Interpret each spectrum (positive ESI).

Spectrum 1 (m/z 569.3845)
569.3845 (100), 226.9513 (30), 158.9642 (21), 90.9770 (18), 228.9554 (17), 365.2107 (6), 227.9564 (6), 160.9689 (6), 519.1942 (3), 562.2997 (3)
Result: Ion formula probably C30H58NaO6S+. Another ion of the same compound would help confirm this. Retention time: 13.1 min.

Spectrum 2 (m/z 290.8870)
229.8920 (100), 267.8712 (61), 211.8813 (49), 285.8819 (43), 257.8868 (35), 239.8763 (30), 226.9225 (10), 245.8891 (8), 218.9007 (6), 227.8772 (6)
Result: Likely inorganic or metal-containing ion. Retention time: 13.2 min.

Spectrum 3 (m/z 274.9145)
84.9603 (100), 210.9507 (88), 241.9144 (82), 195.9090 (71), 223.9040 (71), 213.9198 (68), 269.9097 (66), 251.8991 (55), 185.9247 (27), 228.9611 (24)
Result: Likely inorganic or metal-containing ion. Retention time: 13.2 min.

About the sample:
Source given for the study: environmental samples
Instrument: Q Exactive
Preparation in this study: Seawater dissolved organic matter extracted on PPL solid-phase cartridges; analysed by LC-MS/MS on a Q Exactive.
Run details: material: seawater dissolved organic matter (PPL extract); setting: coastal survey (MBHUI); extract: PPL solid phase extraction
Project: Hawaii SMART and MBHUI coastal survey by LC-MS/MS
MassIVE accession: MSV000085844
